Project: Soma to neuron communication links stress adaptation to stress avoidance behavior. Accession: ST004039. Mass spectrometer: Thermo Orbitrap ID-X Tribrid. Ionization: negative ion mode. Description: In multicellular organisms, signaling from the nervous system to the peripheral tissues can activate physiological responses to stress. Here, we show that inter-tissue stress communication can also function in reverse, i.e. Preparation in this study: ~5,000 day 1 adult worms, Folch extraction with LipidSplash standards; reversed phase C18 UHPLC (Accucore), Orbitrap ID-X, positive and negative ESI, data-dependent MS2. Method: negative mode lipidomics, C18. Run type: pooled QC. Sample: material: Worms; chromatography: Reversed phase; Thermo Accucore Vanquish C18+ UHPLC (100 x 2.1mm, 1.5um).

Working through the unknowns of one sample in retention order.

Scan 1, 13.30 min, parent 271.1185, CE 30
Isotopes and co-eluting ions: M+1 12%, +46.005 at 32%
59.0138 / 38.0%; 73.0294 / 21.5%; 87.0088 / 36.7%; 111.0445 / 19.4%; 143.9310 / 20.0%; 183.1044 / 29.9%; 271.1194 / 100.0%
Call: Best ion formula, uncertain: C13H19O6-.
Peak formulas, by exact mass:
- 59.0138 = C2H3O2-
- 73.0294 = C3H5O2-
- 87.0088 = C3H3O3-
- 111.0445 = C6H7O2-
- 271.1194 = C13H19O6- precursor

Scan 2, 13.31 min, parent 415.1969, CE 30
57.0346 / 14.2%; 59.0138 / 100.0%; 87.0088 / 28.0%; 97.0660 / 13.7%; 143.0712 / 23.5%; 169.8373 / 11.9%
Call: Best ion formula, uncertain: C20H31O9-. The spectrum may be mixed.
Peak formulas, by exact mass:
- 57.0346 = C3H5O-
- 59.0138 = C2H3O2-
- 87.0088 = C3H3O3-
- 97.0660 = C6H9O-
- 143.0712 = C7H11O3-

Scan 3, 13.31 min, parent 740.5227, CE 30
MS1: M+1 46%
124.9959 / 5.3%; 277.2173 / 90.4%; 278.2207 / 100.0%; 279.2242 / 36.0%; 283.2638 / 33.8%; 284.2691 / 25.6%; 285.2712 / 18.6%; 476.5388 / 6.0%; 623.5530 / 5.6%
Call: Composition C41H75NO8P-; not identified further.
Peak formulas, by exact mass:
- 277.2173 = C18H29O2-
- 283.2638 = C18H35O2-

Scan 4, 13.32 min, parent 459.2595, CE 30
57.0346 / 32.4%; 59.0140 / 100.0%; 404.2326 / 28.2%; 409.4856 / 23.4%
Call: Best ion formula, uncertain: C23H39O9-. A better scan would help confirm this. The spectrum may be mixed.
Peak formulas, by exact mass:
- 57.0346 = C3H5O-
- 59.0140 = C2H3O2-

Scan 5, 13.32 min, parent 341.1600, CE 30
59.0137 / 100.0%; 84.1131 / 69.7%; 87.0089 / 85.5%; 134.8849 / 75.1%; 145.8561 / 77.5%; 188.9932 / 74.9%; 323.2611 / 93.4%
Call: Best ion formula, uncertain: C17H25O7-. A better scan would help confirm this. The spectrum may be mixed.

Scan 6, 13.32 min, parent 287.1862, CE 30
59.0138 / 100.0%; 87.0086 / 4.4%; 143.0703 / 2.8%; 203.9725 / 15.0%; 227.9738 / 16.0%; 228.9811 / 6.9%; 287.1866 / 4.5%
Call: Best ion formula, uncertain: C15H27O5-. Another ion of the same compound would help confirm this. The spectrum may be mixed.
Peak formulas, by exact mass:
- 59.0138 = C2H3O2-
- 87.0086 = C3H3O3-
- 287.1866 = C15H27O5- precursor

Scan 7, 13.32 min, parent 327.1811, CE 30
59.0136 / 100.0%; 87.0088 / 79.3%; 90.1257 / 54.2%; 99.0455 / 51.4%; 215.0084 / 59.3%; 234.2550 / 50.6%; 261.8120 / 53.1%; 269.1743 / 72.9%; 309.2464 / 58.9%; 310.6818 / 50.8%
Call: Composition C17H27O6-; not identified further. A better scan would help confirm this. The spectrum may be mixed.

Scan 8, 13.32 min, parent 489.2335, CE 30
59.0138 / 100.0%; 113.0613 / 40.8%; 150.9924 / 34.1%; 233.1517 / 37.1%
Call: Best ion formula, uncertain: C23H37O11-. The spectrum may be mixed.
Peak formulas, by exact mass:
- 59.0138 = C2H3O2-
- 113.0613 = C6H9O2-

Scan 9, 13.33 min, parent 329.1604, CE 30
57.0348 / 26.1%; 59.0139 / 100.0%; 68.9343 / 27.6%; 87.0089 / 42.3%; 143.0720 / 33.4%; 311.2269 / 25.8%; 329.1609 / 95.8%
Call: Best ion formula, uncertain: C16H25O7-. A better scan would help confirm this. The spectrum may be mixed.
Peak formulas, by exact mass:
- 57.0348 = C3H5O-
- 59.0139 = C2H3O2-
- 87.0089 = C3H3O3-
- 143.0720 = C7H11O3-
- 329.1609 = C16H25O7- precursor

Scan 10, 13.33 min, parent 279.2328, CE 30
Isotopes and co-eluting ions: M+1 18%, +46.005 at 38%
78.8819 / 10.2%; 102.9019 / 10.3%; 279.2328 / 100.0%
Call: Best ion formula, uncertain: C18H31O2-. A better scan would help confirm this.

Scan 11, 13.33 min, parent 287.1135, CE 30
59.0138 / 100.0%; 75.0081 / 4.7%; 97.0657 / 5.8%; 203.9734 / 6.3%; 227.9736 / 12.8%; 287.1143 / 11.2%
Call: Best ion formula, uncertain: C13H19O7-. The spectrum may be mixed.
Peak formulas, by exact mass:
- 59.0138 = C2H3O2-
- 75.0081 = C2H3O3-
- 97.0657 = C6H9O-
- 287.1143 = C13H19O7- precursor

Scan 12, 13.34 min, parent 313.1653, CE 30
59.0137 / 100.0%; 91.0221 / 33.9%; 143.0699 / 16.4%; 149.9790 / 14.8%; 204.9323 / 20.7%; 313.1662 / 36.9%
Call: Best ion formula, uncertain: C16H25O6-. The spectrum may be mixed.
Peak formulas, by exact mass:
- 59.0137 = C2H3O2-
- 313.1662 = C16H25O6- precursor

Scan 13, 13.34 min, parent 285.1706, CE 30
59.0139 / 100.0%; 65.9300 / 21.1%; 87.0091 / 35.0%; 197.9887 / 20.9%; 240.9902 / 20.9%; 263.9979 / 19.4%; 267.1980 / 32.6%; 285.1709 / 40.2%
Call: Best ion formula, uncertain: C15H25O5-. A better scan would help confirm this. The spectrum may be mixed.
Peak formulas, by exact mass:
- 59.0139 = C2H3O2-
- 87.0091 = C3H3O3-
- 285.1709 = C15H25O5- precursor

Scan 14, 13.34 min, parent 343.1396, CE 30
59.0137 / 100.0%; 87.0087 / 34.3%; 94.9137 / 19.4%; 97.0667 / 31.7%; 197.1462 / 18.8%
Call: Best ion formula, uncertain: C16H23O8-. The spectrum may be mixed.
Peak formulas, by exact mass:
- 59.0137 = C2H3O2-
- 87.0087 = C3H3O3-
- 97.0667 = C6H9O-

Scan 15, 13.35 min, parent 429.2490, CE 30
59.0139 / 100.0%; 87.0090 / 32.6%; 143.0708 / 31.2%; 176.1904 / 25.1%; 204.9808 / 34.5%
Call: Best ion formula, uncertain: C22H37O8-. The spectrum may be mixed.
Peak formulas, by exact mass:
- 59.0139 = C2H3O2-
- 87.0090 = C3H3O3-
- 143.0708 = C7H11O3-

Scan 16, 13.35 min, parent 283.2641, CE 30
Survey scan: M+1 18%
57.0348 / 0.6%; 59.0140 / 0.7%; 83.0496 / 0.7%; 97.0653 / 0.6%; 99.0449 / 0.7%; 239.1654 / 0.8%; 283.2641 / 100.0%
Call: Ion C18H35O2-, likely [M-H]- of C18H36O2; structure open.
Peak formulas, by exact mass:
- 57.0348 = C3H5O-
- 59.0140 = C2H3O2-
- 83.0496 = C5H7O-
- 97.0653 = C6H9O-
- 99.0449 = C5H7O2-
- 283.2641 = C18H35O2- precursor

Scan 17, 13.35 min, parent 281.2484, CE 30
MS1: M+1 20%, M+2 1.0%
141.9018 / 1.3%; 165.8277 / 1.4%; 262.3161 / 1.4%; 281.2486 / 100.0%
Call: Best ion formula, uncertain: C18H33O2-. May be an in-source fragment.

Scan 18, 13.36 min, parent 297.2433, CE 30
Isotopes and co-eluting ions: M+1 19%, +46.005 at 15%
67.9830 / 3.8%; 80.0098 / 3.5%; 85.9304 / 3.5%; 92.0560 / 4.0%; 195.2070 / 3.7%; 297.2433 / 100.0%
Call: Best ion formula, uncertain: C18H33O3-. A better scan would help confirm this.

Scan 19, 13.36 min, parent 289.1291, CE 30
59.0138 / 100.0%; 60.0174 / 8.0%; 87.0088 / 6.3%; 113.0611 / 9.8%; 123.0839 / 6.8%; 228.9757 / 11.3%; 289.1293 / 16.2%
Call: Best ion formula, uncertain: C13H21O7-. The spectrum may be mixed.
Peak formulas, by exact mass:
- 59.0138 = C2H3O2-
- 87.0088 = C3H3O3-
- 113.0611 = C6H9O2-
- 289.1293 = C13H21O7- precursor

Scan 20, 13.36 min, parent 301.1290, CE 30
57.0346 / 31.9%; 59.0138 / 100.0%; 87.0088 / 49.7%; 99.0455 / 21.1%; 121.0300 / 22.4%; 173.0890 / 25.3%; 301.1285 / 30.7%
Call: Best ion formula, uncertain: C14H21O7-. The spectrum may be mixed.
Peak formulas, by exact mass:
- 57.0346 = C3H5O-
- 59.0138 = C2H3O2-
- 87.0088 = C3H3O3-
- 99.0455 = C5H7O2-
- 121.0300 = C7H5O2-
- 301.1285 = C14H21O7- precursor

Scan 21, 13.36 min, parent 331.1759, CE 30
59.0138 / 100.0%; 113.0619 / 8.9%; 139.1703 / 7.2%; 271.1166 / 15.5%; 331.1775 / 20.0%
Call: Composition C16H27O7-; not identified further. A better scan would help confirm this. The spectrum may be mixed.
Peak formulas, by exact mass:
- 59.0138 = C2H3O2-
- 331.1775 = C16H27O7- precursor

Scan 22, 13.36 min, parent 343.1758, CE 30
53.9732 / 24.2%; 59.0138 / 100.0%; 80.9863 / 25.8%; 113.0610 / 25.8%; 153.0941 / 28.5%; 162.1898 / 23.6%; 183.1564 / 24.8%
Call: Best ion formula, uncertain: C17H27O7-. The spectrum may be mixed.

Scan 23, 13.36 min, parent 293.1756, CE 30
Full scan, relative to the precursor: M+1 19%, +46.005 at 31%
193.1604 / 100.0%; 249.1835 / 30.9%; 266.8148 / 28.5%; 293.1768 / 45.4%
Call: Ion C17H25O4-, likely [M-H]- of C17H26O4; structure open.
Peak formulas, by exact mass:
- 193.1604 = C13H21O-
- 293.1768 = C17H25O4- precursor

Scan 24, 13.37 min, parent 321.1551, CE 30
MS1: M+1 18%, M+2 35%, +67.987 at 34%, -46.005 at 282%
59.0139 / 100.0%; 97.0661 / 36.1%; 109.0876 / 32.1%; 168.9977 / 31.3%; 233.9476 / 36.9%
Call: Best ion formula, uncertain: C14H25O8-.
Peak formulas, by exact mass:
- 59.0139 = C2H3O2-
- 97.0661 = C6H9O-

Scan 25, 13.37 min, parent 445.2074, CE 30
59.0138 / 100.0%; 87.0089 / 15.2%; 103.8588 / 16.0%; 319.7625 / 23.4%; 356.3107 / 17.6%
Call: Best ion formula, uncertain: C21H33O10-. A better scan would help confirm this. The spectrum may be mixed.
Peak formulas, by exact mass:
- 59.0138 = C2H3O2-
- 87.0089 = C3H3O3-

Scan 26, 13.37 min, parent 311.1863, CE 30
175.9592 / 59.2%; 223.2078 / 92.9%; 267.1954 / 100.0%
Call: Composition C17H27O5-; not identified further. A better scan would help confirm this. The spectrum may be mixed.

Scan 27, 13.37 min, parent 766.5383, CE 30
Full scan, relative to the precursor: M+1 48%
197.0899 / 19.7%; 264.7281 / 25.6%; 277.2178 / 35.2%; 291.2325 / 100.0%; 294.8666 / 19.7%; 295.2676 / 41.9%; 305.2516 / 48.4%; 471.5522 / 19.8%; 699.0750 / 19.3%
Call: Probably PE 38:4, C43H78NO8P, as [M-H]-.

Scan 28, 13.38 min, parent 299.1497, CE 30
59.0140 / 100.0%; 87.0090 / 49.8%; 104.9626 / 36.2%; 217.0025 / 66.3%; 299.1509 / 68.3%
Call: Best ion formula, uncertain: C15H23O6-. A better scan would help confirm this. The spectrum may be mixed.
Peak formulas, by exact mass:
- 59.0140 = C2H3O2-
- 87.0090 = C3H3O3-
- 299.1509 = C15H23O6- precursor

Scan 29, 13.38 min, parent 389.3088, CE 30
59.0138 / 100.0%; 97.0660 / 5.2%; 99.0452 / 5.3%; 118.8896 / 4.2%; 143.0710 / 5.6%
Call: Tentative formulas, best first: C22H45O3S- 0.62. If right, neutral C22H46O3S, [M-H]-. Assuming C22H45O3S-: fragments: 143.0710 C7H11O3-, 99.0452 C5H7O2-, 97.0660 C6H9O-, 59.0138 C2H3O2-. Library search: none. The spectrum may be mixed.

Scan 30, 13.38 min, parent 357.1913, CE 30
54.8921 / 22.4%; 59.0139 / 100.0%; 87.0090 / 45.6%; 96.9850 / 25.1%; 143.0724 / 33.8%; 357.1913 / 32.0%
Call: Best ion formula, uncertain: C18H29O7-. The spectrum may be mixed.
Peak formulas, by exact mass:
- 59.0139 = C2H3O2-
- 87.0090 = C3H3O3-
- 357.1913 = C18H29O7- precursor

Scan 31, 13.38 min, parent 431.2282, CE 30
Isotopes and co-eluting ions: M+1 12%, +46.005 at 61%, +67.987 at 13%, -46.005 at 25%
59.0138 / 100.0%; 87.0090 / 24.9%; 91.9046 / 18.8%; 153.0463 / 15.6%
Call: Best ion formula, uncertain: C21H35O9-.
Peak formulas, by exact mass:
- 59.0138 = C2H3O2-
- 87.0090 = C3H3O3-

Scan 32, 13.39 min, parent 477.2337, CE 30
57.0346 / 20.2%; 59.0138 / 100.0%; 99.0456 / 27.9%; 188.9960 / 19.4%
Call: Best ion formula, uncertain: C22H37O11-. The spectrum may be mixed.
Peak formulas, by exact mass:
- 57.0346 = C3H5O-
- 59.0138 = C2H3O2-
- 99.0456 = C5H7O2-

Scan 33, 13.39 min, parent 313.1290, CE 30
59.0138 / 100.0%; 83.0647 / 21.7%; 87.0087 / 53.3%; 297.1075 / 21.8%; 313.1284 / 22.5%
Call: Best ion formula, uncertain: C15H21O7-. The spectrum may be mixed.
Peak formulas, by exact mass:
- 59.0138 = C2H3O2-
- 87.0087 = C3H3O3-
- 313.1284 = C15H21O7- precursor

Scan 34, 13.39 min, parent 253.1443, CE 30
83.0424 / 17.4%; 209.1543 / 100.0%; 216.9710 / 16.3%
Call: Ion C14H21O4-, likely [M-H]- of C14H22O4; structure open. The spectrum may be mixed.
Peak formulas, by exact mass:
- 209.1543 = C13H21O2- (CO2 lost)
Possible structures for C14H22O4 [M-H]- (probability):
- C=C1C(=O)OC(CCCCCCCC)C1C(=O)O (26%)
- 4-methyl-2-octyl-5-oxo-2H-furan-3-carboxylic acid, CCCCCCCCC1OC(=O)C(C)=C1C(=O)O (4%)
- other (70%)
